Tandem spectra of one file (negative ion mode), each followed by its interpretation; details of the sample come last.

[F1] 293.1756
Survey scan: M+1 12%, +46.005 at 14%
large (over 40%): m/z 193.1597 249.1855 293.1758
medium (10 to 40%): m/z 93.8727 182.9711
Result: C17H25O4-; most likely C17H26O4 as [M-H]-. No structure assigned. Estimated probability 0.74. Observed at 1065 s. Energy setting: 30.
Peak formulas, by exact mass: m/z 293.1758 C17H25O4- (precursor); m/z 249.1855 C16H25O2- (CO2 lost); m/z 193.1597 C13H21O- (C4H4O3 lost)

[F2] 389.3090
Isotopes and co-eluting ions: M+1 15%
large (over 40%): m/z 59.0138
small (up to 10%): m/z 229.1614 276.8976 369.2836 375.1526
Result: Candidate ion formulas, none certain: C22H45O3S-, score 0.32. Observed at 1064 s. Energy setting: 30.

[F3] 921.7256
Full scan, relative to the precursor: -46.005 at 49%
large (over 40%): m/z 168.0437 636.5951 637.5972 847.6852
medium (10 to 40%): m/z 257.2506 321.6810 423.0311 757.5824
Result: Composition C50H102N2O10P-; not identified further. This scan alone may not settle the call. Observed at 1065 s. Energy setting: 30.

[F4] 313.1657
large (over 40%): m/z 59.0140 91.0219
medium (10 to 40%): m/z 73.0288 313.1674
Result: Ion formula probably C16H25O6-. This scan alone may not settle the call. Much of the strong signal is not assigned to this ion. The spectrum may be mixed. Observed at 1065 s. Energy setting: 30.

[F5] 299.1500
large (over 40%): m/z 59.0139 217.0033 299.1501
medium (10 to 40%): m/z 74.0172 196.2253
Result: Ion formula probably C15H23O6-. This ion alone may not settle the call. The spectrum may be mixed. Observed at 1065 s. Energy setting: 30.

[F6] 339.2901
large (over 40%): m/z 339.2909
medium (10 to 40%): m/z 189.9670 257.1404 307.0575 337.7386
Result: Ion formula probably C21H39O3-. The spectrum may be mixed. Observed at 1065 s. Energy setting: 30.

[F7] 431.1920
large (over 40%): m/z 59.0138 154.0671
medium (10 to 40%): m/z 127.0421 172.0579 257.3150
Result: Composition C20H31O10-; not identified further. This scan alone may not settle the call. Much of the strong signal is not assigned to this ion. The spectrum may be mixed. Observed at 1065 s. Energy setting: 30.

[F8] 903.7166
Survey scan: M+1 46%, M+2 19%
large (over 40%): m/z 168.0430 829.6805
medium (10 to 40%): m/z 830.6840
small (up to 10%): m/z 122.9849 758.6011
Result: A weak lead: SM 43:1;O3, C48H97N2O7P, [M+CH3COO]-. Estimated probability 0.68. Observed at 1065 s. Energy setting: 30.
Peak formulas, by exact mass: m/z 829.6805 C47H94N2O7P- (C3H6O2 lost); m/z 168.0430 C4H11NO4P-

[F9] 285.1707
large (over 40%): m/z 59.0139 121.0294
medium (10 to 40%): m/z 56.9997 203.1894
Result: Ion formula probably C15H25O5-. Estimated probability 0.85. The spectrum may be mixed. Observed at 1065 s. Energy setting: 30.
Peak formulas, by exact mass: m/z 121.0294 C7H5O2- (C8H20O3 lost); m/z 59.0139 C2H3O2-

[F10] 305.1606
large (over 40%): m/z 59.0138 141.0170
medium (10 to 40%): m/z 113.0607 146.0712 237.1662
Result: Ion formula probably C14H25O7-. This scan alone may not settle the call. Much of the strong signal is not assigned to this ion. The spectrum may be mixed. Observed at 1065 s. Energy setting: 30.

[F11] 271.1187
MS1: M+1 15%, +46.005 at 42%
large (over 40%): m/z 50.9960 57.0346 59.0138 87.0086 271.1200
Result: Ion formula probably C13H19O6-. Estimated probability 0.54. Observed at 1064 s. Energy setting: 30.
Peak formulas, by exact mass: m/z 271.1200 C13H19O6- (precursor); m/z 87.0086 C3H3O3- (C10H16O3 lost); m/z 59.0138 C2H3O2-; m/z 57.0346 C3H5O-

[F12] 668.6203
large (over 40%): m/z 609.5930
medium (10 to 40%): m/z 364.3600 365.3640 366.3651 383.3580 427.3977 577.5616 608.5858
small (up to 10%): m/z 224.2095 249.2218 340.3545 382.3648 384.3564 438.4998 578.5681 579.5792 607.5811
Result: Ion formula probably C41H82NO5-. This scan alone may not settle the call. Much of the strong signal is not assigned to this ion. Observed at 1065 s. Energy setting: 30.

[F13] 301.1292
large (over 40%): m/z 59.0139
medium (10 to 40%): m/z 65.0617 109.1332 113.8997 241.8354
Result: Composition C14H21O7-; not identified further. This scan alone may not settle the call. The spectrum may be mixed. Observed at 1065 s. Energy setting: 30.

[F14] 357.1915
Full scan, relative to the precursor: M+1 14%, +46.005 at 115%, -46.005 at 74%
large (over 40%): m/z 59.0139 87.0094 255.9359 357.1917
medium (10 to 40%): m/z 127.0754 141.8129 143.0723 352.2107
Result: Composition C18H29O7-; not identified further. This scan alone may not settle the call. Estimated probability 0.97. Observed at 1065 s. Energy setting: 30.
Peak formulas, by exact mass: m/z 357.1917 C18H29O7- (precursor); m/z 143.0723 C7H11O3-; m/z 127.0754 C7H11O2-; m/z 87.0094 C3H3O3-; m/z 59.0139 C2H3O2-

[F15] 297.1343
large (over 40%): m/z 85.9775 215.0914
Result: Ion formula probably C15H21O6-. This ion alone may not settle the call. The spectrum may be mixed. Observed at 1065 s. Energy setting: 30.

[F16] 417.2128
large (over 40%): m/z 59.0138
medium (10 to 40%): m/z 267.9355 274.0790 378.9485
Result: Composition C20H33O9-; not identified further. This scan alone may not settle the call. Estimated probability 0.94. The spectrum may be mixed. Observed at 1065 s. Energy setting: 30.
Peak formulas, by exact mass: m/z 59.0138 C2H3O2-

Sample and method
Organism or sample type: Caenorhabditis elegans
Instrument: Thermo Orbitrap ID-X Tribrid
Preparation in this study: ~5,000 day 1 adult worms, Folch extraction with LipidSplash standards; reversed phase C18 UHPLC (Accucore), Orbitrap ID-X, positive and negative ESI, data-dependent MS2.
Medium: NGM plates with OP50, 51 mM NaCl
Genotype: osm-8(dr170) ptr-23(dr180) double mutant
Time: day 1 adult
Method: negative mode lipidomics, C18
Material: whole worms (day 1 adults)
Data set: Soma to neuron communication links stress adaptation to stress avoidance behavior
